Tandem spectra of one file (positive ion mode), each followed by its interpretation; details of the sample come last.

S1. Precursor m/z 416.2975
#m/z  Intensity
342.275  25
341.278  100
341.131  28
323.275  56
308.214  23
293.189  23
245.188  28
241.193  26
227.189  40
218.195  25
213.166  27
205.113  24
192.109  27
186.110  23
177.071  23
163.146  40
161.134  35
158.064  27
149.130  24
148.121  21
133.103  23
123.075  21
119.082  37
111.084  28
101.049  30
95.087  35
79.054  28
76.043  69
Small ions: 79.054 C6H7+. Retention 8.5 min.

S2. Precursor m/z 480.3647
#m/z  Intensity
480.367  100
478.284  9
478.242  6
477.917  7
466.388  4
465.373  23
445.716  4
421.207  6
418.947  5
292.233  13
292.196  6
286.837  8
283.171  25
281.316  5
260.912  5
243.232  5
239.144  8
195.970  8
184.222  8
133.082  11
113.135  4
Best ion formula, uncertain: C26H51NNaO5+. This ion alone may not settle the call. Retention 6.8 min.

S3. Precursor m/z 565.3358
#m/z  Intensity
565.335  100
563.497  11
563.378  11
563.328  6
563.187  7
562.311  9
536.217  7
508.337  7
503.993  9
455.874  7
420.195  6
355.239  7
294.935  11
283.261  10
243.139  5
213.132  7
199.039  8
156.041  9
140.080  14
Best ion formula, uncertain: C29H50NaO9+. This ion alone may not settle the call. Retention 6.4 min.

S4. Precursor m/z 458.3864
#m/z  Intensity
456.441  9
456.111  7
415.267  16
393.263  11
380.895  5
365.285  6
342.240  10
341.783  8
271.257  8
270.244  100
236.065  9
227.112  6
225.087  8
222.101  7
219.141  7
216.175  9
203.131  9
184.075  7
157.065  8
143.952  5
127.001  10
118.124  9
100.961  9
Best ion formula, uncertain: C26H52NO5+. This scan alone may not settle the call. Retention 6.8 min.
Annotated peaks: m/z 270.244 C16H32NO2+ (C10H20O3 lost); m/z 216.175 C15H22N+; m/z 157.065 C11H9O+

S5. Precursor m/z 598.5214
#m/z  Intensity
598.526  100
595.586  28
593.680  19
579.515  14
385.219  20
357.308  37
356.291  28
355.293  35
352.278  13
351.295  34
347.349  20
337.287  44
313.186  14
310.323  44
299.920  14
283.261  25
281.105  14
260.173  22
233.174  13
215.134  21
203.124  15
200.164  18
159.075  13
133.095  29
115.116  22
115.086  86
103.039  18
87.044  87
Small ions: 115.086 C5H11N2O+, 103.039 C4H7O3+, 87.044 C4H7O2+. Retention 8.7 min.

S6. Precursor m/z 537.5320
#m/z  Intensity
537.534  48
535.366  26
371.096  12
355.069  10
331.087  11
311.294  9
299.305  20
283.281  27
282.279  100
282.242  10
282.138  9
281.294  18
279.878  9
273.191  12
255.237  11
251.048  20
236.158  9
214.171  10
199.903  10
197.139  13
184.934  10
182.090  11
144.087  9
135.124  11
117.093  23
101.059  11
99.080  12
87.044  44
Best ion formula, uncertain: C34H69N2O2+. This scan alone may not settle the call. Retention 8.8 min.
Ranked candidates for C34H68N2O2 [M+H]+: 24% N-[2-(hexadecanoylamino)ethyl]hexadecanamide, CCCCCCCCCCCCCCCC(=O)NCCNC(=O)CCCCCCCCCCCCCCC; 3% 2-hexyl-N-[2-(2-hexyldecanoylamino)ethyl]decanamide, CCCCCCCCC(CCCCCC)C(=O)NCCNC(=O)C(CCCCCC)CCCCCCCC; 73% something else
Annotated peaks: m/z 537.534 precursor; m/z 311.294 C20H39O2+; m/z 299.305 C18H39N2O+; m/z 282.279 C18H36NO+; m/z 282.242 C17H32NO2+; m/z 281.294 C18H37N2+; m/z 214.171 C16H22+•; m/z 101.059 C5H9O2+; m/z 99.080 C6H11O+; m/z 87.044 C4H7O2+

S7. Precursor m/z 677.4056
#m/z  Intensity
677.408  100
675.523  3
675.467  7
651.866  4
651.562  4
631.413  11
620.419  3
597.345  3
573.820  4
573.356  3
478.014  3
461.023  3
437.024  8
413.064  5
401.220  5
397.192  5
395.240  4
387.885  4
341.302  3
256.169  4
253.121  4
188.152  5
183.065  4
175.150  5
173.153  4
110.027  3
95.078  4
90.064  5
Best ion formula, uncertain: C34H61O13+. This scan alone may not settle the call. Retention 6.2 min.

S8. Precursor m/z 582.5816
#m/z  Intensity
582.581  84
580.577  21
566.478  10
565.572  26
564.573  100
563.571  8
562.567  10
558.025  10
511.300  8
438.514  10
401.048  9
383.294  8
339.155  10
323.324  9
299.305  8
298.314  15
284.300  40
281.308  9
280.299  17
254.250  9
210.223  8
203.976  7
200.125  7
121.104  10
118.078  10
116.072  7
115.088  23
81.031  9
Likely the lipid Cer 37:0;O2 (C37H75NO3, [M+H]+). Retention 8.7 min.

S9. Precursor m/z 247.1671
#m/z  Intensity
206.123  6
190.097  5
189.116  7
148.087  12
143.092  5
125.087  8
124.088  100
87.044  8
Best ion formula, uncertain: C12H19N6+. This scan alone may not settle the call. Retention 7.5 min.
Annotated peaks: m/z 148.087 C8H10N3+ (C4H9N3 lost); m/z 124.088 C6H10N3+ (C6H9N3 lost)

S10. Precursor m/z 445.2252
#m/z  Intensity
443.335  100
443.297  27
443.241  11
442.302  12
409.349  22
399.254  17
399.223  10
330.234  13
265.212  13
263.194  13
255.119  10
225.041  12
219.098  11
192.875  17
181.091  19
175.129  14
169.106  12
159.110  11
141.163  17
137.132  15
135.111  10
Small ions: 141.163 C10H21+, 137.132 C10H17+. Retention 9.1 min.

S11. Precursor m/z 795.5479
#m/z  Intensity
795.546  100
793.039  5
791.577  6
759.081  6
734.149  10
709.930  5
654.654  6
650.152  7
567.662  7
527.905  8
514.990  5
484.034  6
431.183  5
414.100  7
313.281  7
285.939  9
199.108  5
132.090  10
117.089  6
Best ion formula, uncertain: C39H80NaO14+. This ion alone may not settle the call. Retention 5.8 min.

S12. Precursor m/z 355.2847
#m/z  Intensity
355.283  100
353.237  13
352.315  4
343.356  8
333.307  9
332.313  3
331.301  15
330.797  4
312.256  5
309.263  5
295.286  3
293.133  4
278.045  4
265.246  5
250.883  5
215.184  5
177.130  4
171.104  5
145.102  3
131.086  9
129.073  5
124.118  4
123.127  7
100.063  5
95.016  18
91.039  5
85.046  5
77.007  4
The ion is C21H39O4+. This scan alone may not settle the call. Retention 6.7 min.

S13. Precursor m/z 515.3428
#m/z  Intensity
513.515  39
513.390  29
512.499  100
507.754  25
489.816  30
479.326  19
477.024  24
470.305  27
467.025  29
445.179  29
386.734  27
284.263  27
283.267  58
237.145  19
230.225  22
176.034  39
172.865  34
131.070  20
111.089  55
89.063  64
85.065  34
Small ions: 131.070 C6H11O3+, 85.065 C5H9O+. Retention 9.8 min.

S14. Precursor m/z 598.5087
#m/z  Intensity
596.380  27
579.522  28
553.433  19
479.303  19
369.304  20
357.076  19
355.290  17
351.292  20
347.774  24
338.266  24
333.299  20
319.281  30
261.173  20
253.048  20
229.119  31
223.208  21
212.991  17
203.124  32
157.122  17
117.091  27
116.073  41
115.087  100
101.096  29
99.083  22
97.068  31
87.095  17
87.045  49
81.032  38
Small ions: 157.122 C9H17O2+, 115.087 C5H11N2O+, 101.096 C6H13O+. Retention 8.6 min.

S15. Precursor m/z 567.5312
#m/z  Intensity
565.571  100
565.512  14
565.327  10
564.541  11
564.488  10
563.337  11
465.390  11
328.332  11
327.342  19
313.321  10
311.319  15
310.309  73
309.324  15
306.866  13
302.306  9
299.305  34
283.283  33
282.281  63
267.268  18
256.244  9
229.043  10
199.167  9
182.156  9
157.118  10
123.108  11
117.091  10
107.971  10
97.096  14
Best ion formula, uncertain: C36H71O4+. This scan alone may not settle the call. Some main peaks are unassigned, so the spectrum may be mixed. Retention 9.8 min.

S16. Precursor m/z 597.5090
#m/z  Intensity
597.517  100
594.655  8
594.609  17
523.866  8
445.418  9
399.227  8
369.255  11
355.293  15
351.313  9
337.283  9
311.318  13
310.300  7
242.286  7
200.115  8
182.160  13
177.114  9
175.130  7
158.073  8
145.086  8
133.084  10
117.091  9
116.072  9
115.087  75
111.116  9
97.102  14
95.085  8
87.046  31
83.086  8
Small ions: 115.087 C5H11N2O+, 111.116 C8H15+, 95.085 C7H11+. Retention 8.7 min.

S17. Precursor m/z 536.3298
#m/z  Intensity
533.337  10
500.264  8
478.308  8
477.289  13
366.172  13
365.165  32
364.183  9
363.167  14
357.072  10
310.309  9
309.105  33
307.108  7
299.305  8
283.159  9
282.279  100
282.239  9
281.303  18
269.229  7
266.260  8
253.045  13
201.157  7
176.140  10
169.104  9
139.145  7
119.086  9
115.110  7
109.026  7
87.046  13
Small ions: 119.086 C9H11+. Retention 8.9 min.

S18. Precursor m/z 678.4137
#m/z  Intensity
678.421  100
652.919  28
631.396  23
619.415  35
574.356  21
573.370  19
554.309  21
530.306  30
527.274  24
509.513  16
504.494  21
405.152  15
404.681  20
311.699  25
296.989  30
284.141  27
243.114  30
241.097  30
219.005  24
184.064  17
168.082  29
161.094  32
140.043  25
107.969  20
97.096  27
Best ion formula, uncertain: C34H61O13+. The selected precursor is its M+1 isotope peak. Retention 6.2 min.

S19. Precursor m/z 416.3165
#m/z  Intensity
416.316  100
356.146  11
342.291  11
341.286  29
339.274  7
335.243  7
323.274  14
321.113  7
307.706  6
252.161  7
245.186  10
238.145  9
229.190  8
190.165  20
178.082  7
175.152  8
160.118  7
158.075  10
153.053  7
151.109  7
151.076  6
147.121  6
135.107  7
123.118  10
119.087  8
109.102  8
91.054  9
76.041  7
The ion is C26H42NO3+. This scan alone may not settle the call. Retention 8.4 min.

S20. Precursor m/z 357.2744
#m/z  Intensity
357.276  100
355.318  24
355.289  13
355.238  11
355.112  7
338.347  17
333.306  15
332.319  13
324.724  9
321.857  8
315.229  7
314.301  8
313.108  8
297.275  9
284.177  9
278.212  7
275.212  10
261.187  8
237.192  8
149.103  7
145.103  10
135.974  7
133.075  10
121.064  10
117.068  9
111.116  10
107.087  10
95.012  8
Small ions: 133.075 C8H9N2+, 111.116 C8H15+, 95.012 C5H3O2+. Retention 8.1 min.

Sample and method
MS platform: maXis
Study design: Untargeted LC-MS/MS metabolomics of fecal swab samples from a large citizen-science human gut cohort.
Run type: blank
Dataset: AmericanGut3K dataset
Tags: Fecal
